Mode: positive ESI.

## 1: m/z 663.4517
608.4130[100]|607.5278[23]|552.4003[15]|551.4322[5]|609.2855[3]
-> [M+H]+ of C42H63O4P, probably Tris(2,4-di-tert-butylphenyl)phosphate, CC(C)(C)c1ccc(OP(=O)(Oc2ccc(C(C)(C)C)cc2C(C)(C)C)Oc2ccc(C(C)(C)C)cc2C(C)(C)C)c(C(C)(C)C)c1. Likely class: Organic phosphoric acids and derivatives. A better scan would help confirm this. It comes off at 1289 s.
Possible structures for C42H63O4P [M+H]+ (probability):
- Tris(2,4-di-tert-butylphenyl)phosphate, CC(C)(C)c1ccc(OP(=O)(Oc2ccc(C(C)(C)C)cc2C(C)(C)C)Oc2ccc(C(C)(C)C)cc2C(C)(C)C)c(C(C)(C)C)c1 0.77
- not listed 0.23

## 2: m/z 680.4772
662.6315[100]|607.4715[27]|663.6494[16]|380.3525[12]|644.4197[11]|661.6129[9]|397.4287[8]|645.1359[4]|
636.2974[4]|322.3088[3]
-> Tentative composition C42H67NO4P+. This ion alone may not settle the call. Some main peaks are unassigned, so the spectrum may be mixed. It comes off at 1291 s.

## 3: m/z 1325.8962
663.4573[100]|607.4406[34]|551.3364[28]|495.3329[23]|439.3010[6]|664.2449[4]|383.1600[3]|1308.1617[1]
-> Composition C84H127O8P2+; not identified further. This ion alone may not settle the call. Some main peaks are unassigned, so the spectrum may be mixed. It comes off at 1291 s.

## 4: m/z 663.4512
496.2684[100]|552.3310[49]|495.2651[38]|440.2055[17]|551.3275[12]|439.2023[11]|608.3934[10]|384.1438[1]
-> Composition C42H64O4P+; not identified further. Some main peaks are unassigned, so the spectrum may be mixed. It comes off at 1298 s.

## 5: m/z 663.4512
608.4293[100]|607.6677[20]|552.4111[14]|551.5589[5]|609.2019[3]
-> Composition C42H64O4P+; not identified further. A better scan would help confirm this. It comes off at 1298 s.

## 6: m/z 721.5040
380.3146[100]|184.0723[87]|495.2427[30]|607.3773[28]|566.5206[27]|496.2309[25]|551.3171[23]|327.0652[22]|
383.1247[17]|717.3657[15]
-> Not annotated. It comes off at 1298 s.

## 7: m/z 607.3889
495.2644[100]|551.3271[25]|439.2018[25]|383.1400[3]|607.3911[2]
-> Ion C38H56O4P+, likely [M+H]+ of C38H55O4P; structure open. Likely class: Organic phosphoric acids and derivatives. It comes off at 1299 s.
Possible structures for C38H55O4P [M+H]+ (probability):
- CC(C)(C)c1ccc(OP(=O)(Oc2ccc(C(C)(C)C)cc2C(C)(C)C)Oc2ccc(C(C)(C)C)cc2C(C)(C)C)cc1 (in silico) 0.16
- (2-tert-butylphenyl) bis(2,4-ditert-butylphenyl) phosphate, CC(C)(C)c1ccc(OP(=O)(Oc2ccccc2C(C)(C)C)Oc2ccc(C(C)(C)C)cc2C(C)(C)C)c(C(C)(C)C)c1 0.04
- not listed 0.80
Annotated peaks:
- 439.2018 = C26H32O4P+
- 495.2644 = C30H40O4P+
- 551.3271 = C34H48O4P+ loss of C4H8
- 607.3911 = C38H56O4P+ (precursor)

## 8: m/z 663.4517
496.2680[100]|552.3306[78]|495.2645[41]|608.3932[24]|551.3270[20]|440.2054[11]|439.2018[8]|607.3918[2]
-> Composition C42H64O4P+; not identified further. Some main peaks are unassigned, so the spectrum may be mixed. It comes off at 1307 s.

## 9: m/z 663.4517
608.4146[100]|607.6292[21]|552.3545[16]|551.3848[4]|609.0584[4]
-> [M+H]+ of C42H63O4P, probably Tris(2,4-di-tert-butylphenyl)phosphate, CC(C)(C)c1ccc(OP(=O)(Oc2ccc(C(C)(C)C)cc2C(C)(C)C)Oc2ccc(C(C)(C)C)cc2C(C)(C)C)c(C(C)(C)C)c1. Likely class: Organic phosphoric acids and derivatives. A better scan would help confirm this. It comes off at 1307 s.
Possible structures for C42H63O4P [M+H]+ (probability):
- Tris(2,4-di-tert-butylphenyl)phosphate, CC(C)(C)c1ccc(OP(=O)(Oc2ccc(C(C)(C)C)cc2C(C)(C)C)Oc2ccc(C(C)(C)C)cc2C(C)(C)C)c(C(C)(C)C)c1 0.77
- not listed 0.23

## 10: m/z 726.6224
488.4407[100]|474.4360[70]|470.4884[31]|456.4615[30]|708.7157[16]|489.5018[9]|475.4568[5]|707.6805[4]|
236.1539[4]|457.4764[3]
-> Composition C43H84NO7+; not identified further. A better scan would help confirm this. It comes off at 1312 s.

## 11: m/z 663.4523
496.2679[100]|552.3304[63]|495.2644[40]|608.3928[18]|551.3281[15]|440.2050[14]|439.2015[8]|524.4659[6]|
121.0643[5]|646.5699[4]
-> Composition C42H64O4P+; not identified further. Some main peaks are unassigned, so the spectrum may be mixed. It comes off at 1317 s.

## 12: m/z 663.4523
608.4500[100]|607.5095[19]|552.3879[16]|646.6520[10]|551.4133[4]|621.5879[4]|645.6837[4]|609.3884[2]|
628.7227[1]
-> Composition C42H64O4P+; not identified further. A better scan would help confirm this. Some main peaks are unassigned, so the spectrum may be mixed. It comes off at 1317 s.

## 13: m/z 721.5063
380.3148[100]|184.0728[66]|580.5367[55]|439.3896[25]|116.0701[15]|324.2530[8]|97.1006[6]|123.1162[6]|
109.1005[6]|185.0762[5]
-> Fragments with one fitting formula: 123.1162 C9H15+, 116.0701 C5H10NO2+, 109.1005 C8H13+, 97.1006 C7H13+. It comes off at 1317 s.

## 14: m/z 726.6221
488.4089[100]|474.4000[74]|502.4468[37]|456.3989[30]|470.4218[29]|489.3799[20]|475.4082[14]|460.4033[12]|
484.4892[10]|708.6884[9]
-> Composition C43H84NO7+; not identified further. A better scan would help confirm this. It comes off at 1321 s.

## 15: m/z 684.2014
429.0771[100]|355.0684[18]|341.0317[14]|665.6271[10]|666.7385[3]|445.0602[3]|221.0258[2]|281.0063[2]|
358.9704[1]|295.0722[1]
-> Reads as siloxane background ion. A better scan would help confirm this. It comes off at 1322 s.

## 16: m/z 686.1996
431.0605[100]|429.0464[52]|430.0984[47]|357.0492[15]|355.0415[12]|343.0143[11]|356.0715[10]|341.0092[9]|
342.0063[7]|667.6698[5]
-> Reads as siloxane background ion. A better scan would help confirm this. It comes off at 1322 s.

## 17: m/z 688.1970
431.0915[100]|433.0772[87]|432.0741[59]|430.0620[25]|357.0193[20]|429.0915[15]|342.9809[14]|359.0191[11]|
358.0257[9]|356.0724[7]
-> Tentative formulas, best first: C34H35NNaO13+, score 0.09. It comes off at 1324 s.

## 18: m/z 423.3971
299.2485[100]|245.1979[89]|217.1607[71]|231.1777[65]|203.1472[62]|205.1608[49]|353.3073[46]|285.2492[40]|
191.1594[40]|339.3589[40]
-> Tentative composition C31H51+. A better scan would help confirm this. Some main peaks are unassigned, so the spectrum may be mixed. It comes off at 1326 s.

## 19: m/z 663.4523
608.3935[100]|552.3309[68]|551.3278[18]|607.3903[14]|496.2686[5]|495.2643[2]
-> Ion C42H64O4P+, likely [M+H]+ of C42H63O4P; structure open. It comes off at 1327 s.

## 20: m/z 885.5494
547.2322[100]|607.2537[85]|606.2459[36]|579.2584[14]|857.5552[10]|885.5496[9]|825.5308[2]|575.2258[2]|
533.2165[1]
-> [M+H]+ of C55H72N4O6; a weak lead is Pheophytin-b, C=Cc1c(C)c2cc3nc(c4c5[nH]c(cc6nc(cc1[nH]2)C(C=O)=C6CC)c(C)c5C(=O)C4C(=O)OC)C(CCC(=O)OCC=C(C)CCCC(C)CCCC(C)CCCC(C)C)C3C or something close to it. Likely class: Tetrapyrroles and derivatives. It comes off at 1328 s.
Possible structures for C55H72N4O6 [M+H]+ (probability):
- Pheophytin-b, C=Cc1c(C)c2cc3nc(c4c5[nH]c(cc6nc(cc1[nH]2)C(C=O)=C6CC)c(C)c5C(=O)C4C(=O)OC)C(CCC(=O)OCC=C(C)CCCC(C)CCCC(C)CCCC(C)C)C3C 0.67
- not listed 0.33
Annotated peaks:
- 547.2322 = C33H31N4O4+
- 579.2584 = C34H35N4O5+
- 606.2459 = C35H34N4O6+•
- 607.2537 = C35H35N4O6+
- 857.5552 = C54H73N4O5+ loss of CO
- 885.5496 = C55H73N4O6+ (precursor)

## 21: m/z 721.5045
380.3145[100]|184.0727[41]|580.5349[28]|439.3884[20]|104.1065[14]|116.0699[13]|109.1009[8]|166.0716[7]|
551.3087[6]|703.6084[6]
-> Fragments with one fitting formula: 116.0699 C5H10NO2+, 109.1009 C8H13+, 104.1065 C5H14NO+. It comes off at 1328 s.

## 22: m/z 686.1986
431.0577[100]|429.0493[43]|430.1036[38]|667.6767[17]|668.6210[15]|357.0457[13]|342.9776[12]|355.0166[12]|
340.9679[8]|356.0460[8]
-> Reads as siloxane background ion. A better scan would help confirm this. It comes off at 1332 s.

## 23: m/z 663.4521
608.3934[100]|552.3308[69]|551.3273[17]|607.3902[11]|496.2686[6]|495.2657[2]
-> Ion C42H64O4P+, likely [M+H]+ of C42H63O4P; structure open. It comes off at 1337 s.

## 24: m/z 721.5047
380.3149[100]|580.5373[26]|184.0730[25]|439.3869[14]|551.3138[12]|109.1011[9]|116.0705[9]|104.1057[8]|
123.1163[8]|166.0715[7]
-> Fragments with one fitting formula: 123.1163 C9H15+, 116.0705 C5H10NO2+, 109.1011 C8H13+. It comes off at 1337 s.

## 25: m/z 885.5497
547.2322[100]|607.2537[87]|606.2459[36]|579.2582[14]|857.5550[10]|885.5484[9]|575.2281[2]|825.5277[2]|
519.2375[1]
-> [M+H]+ of C55H72N4O6; a weak lead is Pheophytin-b, C=Cc1c(C)c2cc3nc(c4c5[nH]c(cc6nc(cc1[nH]2)C(C=O)=C6CC)c(C)c5C(=O)C4C(=O)OC)C(CCC(=O)OCC=C(C)CCCC(C)CCCC(C)CCCC(C)C)C3C or something close to it. Likely class: Tetrapyrroles and derivatives. It comes off at 1338 s.
Possible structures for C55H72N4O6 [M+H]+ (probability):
- Pheophytin-b, C=Cc1c(C)c2cc3nc(c4c5[nH]c(cc6nc(cc1[nH]2)C(C=O)=C6CC)c(C)c5C(=O)C4C(=O)OC)C(CCC(=O)OCC=C(C)CCCC(C)CCCC(C)CCCC(C)C)C3C 0.67
- not listed 0.33
Annotated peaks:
- 547.2322 = C33H31N4O4+
- 579.2582 = C34H35N4O5+
- 606.2459 = C35H34N4O6+•
- 607.2537 = C35H35N4O6+
- 857.5550 = C54H73N4O5+ loss of CO
- 885.5484 = C55H73N4O6+ (precursor)

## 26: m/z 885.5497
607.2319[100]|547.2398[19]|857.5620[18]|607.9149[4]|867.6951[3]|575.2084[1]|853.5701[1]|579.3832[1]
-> Tentative composition C55H73N4O6+. Some main peaks are unassigned, so the spectrum may be mixed. It comes off at 1338 s.

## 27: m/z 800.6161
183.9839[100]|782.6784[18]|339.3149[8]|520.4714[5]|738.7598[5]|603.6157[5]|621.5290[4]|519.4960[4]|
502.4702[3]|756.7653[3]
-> Tentative composition C45H87NO8P+. A better scan would help confirm this. Some main peaks are unassigned, so the spectrum may be mixed. It comes off at 1339 s.

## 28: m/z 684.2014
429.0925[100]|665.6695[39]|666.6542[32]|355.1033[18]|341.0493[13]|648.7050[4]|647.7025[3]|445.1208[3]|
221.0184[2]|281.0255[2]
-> Reads as siloxane background ion. A better scan would help confirm this. It comes off at 1341 s.

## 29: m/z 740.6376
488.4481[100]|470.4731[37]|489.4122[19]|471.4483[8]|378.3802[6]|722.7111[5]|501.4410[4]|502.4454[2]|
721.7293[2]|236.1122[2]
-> Composition C44H86NO7+; not identified further. A better scan would help confirm this. It comes off at 1343 s.

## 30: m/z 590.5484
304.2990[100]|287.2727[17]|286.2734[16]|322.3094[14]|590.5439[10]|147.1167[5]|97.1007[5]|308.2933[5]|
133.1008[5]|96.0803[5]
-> Likely the lipid Cer 38:3;O2 (C38H71NO3, [M+H]+). It comes off at 1345 s.
Annotated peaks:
- 96.0803 = C6H10N+
- 97.1007 = C7H13+
- 133.1008 = C10H13+
- 147.1167 = C11H15+
- 286.2734 = C17H36NO2+
- 287.2727 = C21H35+
- 304.2990 = C21H38N+
- 308.2933 = C20H38NO+
- 322.3094 = C21H40NO+
- 590.5439 = C38H72NO3+ (precursor)

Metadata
Source given for the study: soil microbial community
Mass spectrometer: LTQ Orbitrap Velos Pro
Time: 30 min after wet-up
Material: arid grassland soil
Treatment: rewetting with water to 19% gravimetric water
Method: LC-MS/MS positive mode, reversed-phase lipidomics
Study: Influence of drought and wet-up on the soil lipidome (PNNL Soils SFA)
